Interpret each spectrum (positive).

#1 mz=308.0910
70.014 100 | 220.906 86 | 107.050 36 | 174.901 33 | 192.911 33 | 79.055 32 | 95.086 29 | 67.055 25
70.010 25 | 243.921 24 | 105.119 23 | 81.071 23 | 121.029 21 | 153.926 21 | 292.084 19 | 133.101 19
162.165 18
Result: Small ions: 133.101 C10H13+, 95.086 C7H11+, 81.071 C6H9+, 79.055 C6H7+, 67.055 C5H7+. No confident formula. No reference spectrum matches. Elutes at 6.2 min.

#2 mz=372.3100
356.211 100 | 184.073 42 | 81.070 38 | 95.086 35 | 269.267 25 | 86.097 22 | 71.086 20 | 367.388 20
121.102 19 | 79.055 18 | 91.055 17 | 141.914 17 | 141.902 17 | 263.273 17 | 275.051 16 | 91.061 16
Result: Small ions: 121.102 C9H13+, 95.086 C7H11+, 91.055 C7H7+, 86.097 C5H12N+, 81.070 C6H9+, 79.055 C6H7+, 71.086 C5H11+. Commonly read as 91.055 (benzyl or tropylium), though other structures fit. No confident formula. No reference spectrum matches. Elutes at 6.2 min.

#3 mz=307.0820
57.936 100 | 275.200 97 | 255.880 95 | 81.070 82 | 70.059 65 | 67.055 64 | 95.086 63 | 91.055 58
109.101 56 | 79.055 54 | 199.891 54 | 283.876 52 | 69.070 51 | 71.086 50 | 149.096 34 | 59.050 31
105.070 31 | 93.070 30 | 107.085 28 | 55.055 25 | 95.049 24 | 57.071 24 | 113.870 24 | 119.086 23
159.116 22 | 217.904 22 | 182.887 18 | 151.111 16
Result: Ion formula probably C15H15O7+. This spectrum alone may not be enough to confirm it. Elutes at 6.3 min.

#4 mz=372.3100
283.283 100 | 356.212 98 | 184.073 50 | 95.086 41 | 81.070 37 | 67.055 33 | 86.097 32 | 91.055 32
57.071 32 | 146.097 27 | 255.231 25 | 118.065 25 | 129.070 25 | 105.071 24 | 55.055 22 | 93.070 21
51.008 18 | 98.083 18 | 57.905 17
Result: Small ions: 146.097 C10H12N+, 118.065 C8H8N+, 105.071 C8H9+, 95.086 C7H11+, 93.070 C7H9+, 91.055 C7H7+, 86.097 C5H12N+, 81.070 C6H9+, 67.055 C5H7+, 57.071 C4H9+, 55.055 C4H7+. Commonly read as 91.055 (benzyl or tropylium), though other structures fit. No confident formula. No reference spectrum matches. Elutes at 6.2 min.

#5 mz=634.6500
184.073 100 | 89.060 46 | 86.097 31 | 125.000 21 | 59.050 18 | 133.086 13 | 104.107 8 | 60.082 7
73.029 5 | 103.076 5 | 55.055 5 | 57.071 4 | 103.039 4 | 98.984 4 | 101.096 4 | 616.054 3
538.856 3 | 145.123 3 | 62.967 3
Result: Small ions: 104.107 C5H14NO+, 89.060 C4H9O2+, 86.097 C5H12N+, 73.029 C3H5O2+, 60.082 C3H10N+, 59.050 C3H7O+. Commonly read as 89.060 (polyethylene glycol unit), though other structures fit. No confident formula. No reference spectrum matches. Elutes at 6.3 min.

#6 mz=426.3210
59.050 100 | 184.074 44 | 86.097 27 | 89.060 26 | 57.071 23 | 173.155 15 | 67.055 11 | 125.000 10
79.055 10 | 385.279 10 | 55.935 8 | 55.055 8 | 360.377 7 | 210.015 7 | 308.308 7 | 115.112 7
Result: Small ions: 89.060 C4H9O2+, 86.097 C5H12N+, 79.055 C6H7+, 67.055 C5H7+, 59.050 C3H7O+, 57.071 C4H9+, 55.055 C4H7+. Commonly read as 89.060 (polyethylene glycol unit), though other structures fit. No confident formula. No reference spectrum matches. Elutes at 6.2 min.

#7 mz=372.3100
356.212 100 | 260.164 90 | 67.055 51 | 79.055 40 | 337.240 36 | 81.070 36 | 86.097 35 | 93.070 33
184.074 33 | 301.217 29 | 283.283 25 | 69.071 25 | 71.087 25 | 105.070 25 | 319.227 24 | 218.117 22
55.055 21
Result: Small ions: 105.070 C8H9+, 93.070 C7H9+, 86.097 C5H12N+, 81.070 C6H9+, 79.055 C6H7+, 71.087 C5H11+, 69.071 C5H9+, 67.055 C5H7+, 55.055 C4H7+. No confident formula. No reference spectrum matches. Elutes at 6.2 min.

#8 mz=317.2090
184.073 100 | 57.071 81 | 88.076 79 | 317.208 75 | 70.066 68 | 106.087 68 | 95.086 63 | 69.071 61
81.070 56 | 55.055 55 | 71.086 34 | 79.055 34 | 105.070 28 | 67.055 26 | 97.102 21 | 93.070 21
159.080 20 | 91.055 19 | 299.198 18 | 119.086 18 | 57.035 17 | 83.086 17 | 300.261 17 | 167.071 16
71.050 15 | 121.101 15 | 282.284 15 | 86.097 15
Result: Losses from the precursor: H2O to 299.198. Small ions: 119.086 C9H11+, 106.087 C4H12NO2+, 105.070 C8H9+, 97.102 C7H13+, 95.086 C7H11+, 93.070 C7H9+, 91.055 C7H7+, 88.076 C4H10NO+, 86.097 C5H12N+, 83.086 C6H11+, 81.070 C6H9+, 79.055 C6H7+, 71.086 C5H11+, 70.066 C4H8N+, 69.071 C5H9+, 67.055 C5H7+, 57.071 C4H9+, 57.035 C3H5O+, 55.055 C4H7+. Commonly read as 91.055 (benzyl or tropylium), 70.066 (proline immonium), though other structures fit. No confident formula. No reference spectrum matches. Elutes at 6.2 min.

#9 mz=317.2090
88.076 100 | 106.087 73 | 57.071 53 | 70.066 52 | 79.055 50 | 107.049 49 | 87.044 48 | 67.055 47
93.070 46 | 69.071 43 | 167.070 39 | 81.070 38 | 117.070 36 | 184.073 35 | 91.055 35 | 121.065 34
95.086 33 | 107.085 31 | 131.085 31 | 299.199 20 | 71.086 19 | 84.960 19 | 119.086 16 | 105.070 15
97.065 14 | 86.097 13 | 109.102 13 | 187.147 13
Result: Losses from the precursor: H2O to 299.199. Ranked ion formulas (unconfirmed): C15H29N2O5+ 0.51. If right, neutral C15H28N2O5, [M+H]+. Assuming C15H29N2O5+: fragment formulas: 299.199 C15H27N2O4+, 187.147 C14H19+, 167.070 C9H11O3+, 131.085 C10H11+, 121.065 C8H9O+, 119.086 C9H11+, 117.070 C9H9+, 109.102 C8H13+, 107.085 C8H11+, 107.049 C7H7O+, 106.087 C4H12NO2+, 105.070 C8H9+, 97.065 C6H9O+, 95.086 C7H11+, 93.070 C7H9+, 91.055 C7H7+, 88.076 C4H10NO+, 87.044 C4H7O2+, 86.097 C5H12N+, 81.070 C6H9+, 79.055 C6H7+, 71.086 C5H11+, 70.066 C4H8N+, 69.071 C5H9+, 67.055 C5H7+, 57.071 C4H9+. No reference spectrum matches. Elutes at 6.2 min.

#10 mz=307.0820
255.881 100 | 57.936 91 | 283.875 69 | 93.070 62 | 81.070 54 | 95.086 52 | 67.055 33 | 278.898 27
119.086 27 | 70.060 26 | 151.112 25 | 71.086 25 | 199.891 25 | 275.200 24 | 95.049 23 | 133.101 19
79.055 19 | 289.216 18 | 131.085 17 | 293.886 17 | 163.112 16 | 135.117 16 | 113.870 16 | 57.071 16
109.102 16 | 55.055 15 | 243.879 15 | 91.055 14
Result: Ion formula probably C15H15O7+. This spectrum alone may not be enough to confirm it. Elutes at 6.2 min.

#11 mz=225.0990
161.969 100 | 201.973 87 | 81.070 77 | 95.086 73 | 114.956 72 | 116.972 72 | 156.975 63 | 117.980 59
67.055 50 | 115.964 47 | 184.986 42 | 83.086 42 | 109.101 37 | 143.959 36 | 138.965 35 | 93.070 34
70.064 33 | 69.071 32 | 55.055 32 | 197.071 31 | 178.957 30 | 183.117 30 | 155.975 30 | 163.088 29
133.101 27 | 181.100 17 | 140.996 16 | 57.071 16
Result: Likely inorganic or metal-containing ion. A better scan would help confirm this. (p = 0.78). Elutes at 6.3 min.

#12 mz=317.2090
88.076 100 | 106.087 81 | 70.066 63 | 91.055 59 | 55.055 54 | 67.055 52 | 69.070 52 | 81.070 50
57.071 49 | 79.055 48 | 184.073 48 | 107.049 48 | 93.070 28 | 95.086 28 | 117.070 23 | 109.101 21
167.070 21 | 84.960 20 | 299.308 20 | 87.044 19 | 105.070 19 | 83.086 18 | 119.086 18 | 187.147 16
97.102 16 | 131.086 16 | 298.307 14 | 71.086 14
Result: Small ions: 131.086 C10H11+, 117.070 C9H9+, 106.087 C4H12NO2+, 105.070 C8H9+, 97.102 C7H13+, 95.086 C7H11+, 93.070 C7H9+, 91.055 C7H7+, 88.076 C4H10NO+, 87.044 C4H7O2+, 83.086 C6H11+, 81.070 C6H9+, 79.055 C6H7+, 71.086 C5H11+, 70.066 C4H8N+, 69.070 C5H9+, 67.055 C5H7+, 57.071 C4H9+, 55.055 C4H7+. Commonly read as 91.055 (benzyl or tropylium), 70.066 (proline immonium), though other structures fit. No confident formula. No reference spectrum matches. Elutes at 6.2 min.

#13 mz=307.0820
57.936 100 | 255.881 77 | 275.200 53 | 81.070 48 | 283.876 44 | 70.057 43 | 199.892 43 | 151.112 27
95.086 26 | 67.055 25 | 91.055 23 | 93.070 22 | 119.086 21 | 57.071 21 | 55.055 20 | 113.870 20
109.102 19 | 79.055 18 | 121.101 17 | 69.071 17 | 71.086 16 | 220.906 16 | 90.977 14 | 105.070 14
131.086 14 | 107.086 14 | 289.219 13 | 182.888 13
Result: Small ions: 131.086 C10H11+, 119.086 C9H11+, 109.102 C8H13+, 107.086 C8H11+, 105.070 C8H9+, 95.086 C7H11+, 93.070 C7H9+, 91.055 C7H7+, 81.070 C6H9+, 79.055 C6H7+, 71.086 C5H11+, 69.071 C5H9+, 67.055 C5H7+, 57.071 C4H9+, 55.055 C4H7+. Commonly read as 91.055 (benzyl or tropylium), though other structures fit. No confident formula. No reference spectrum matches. Elutes at 6.2 min.

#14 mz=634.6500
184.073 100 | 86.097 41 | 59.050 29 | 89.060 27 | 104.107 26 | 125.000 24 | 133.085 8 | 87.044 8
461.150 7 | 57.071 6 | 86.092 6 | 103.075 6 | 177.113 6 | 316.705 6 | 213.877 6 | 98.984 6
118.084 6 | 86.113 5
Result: Small ions: 104.107 C5H14NO+, 89.060 C4H9O2+, 87.044 C4H7O2+, 86.097 C5H12N+, 59.050 C3H7O+, 57.071 C4H9+. Commonly read as 104.107 (choline), 89.060 (polyethylene glycol unit), though other structures fit. No confident formula. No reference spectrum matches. Elutes at 6.2 min.

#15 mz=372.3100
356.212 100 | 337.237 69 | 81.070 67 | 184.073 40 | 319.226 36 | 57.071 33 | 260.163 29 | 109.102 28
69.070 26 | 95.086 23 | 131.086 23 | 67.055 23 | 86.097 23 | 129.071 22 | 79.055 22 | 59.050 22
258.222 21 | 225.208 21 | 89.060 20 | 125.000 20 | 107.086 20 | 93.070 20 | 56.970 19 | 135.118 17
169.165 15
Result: Small ions: 135.118 C10H15+, 129.071 C10H9+, 109.102 C8H13+, 107.086 C8H11+, 95.086 C7H11+, 93.070 C7H9+, 89.060 C4H9O2+, 86.097 C5H12N+, 81.070 C6H9+, 79.055 C6H7+, 69.070 C5H9+, 67.055 C5H7+, 59.050 C3H7O+, 57.071 C4H9+. Commonly read as 89.060 (polyethylene glycol unit), though other structures fit. No confident formula. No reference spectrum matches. Elutes at 6.2 min.

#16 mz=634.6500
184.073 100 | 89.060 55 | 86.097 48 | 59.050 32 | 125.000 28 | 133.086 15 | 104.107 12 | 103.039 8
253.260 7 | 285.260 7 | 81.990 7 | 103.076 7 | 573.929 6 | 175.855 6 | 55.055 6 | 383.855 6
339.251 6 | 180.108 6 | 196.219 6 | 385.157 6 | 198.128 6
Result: Small ions: 104.107 C5H14NO+, 103.039 C4H7O3+, 89.060 C4H9O2+, 86.097 C5H12N+, 59.050 C3H7O+, 55.055 C4H7+. Commonly read as 89.060 (polyethylene glycol unit), though other structures fit. No confident formula. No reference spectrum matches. Elutes at 6.2 min.

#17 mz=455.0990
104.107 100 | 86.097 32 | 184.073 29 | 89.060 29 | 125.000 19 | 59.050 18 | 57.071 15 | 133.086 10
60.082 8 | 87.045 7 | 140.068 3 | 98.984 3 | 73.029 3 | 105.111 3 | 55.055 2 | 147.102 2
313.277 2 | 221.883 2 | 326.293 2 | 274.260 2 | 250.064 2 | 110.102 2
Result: Small ions: 104.107 C5H14NO+, 89.060 C4H9O2+, 87.045 C4H7O2+, 86.097 C5H12N+, 60.082 C3H10N+, 59.050 C3H7O+, 57.071 C4H9+. Commonly read as 104.107 (choline), 89.060 (polyethylene glycol unit), though other structures fit. No confident formula. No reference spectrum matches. Elutes at 6.2 min.

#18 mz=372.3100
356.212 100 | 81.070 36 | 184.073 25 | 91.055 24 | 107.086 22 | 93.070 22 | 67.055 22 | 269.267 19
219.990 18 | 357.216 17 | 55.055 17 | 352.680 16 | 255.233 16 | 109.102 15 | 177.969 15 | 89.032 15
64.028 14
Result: Ion formula probably C21H42NO4+. A better scan would help confirm this. Elutes at 6.2 min.

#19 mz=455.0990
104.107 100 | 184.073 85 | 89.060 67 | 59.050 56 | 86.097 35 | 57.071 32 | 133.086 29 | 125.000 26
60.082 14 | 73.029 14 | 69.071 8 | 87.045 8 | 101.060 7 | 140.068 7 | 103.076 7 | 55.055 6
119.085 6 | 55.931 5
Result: Small ions: 104.107 C5H14NO+, 89.060 C4H9O2+, 87.045 C4H7O2+, 86.097 C5H12N+, 73.029 C3H5O2+, 69.071 C5H9+, 60.082 C3H10N+, 59.050 C3H7O+, 57.071 C4H9+, 55.055 C4H7+. Commonly read as 104.107 (choline), 89.060 (polyethylene glycol unit), though other structures fit. No confident formula. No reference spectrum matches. Elutes at 6.2 min.

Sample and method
Source: Papio
MS platform: Q Exactive
Study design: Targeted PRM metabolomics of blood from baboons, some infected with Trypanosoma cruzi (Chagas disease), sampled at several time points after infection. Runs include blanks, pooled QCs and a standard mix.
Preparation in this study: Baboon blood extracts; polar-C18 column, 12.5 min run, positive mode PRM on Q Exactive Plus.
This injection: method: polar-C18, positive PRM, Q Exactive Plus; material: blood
Title: Massive UTEP BB Pos PRM 04192019
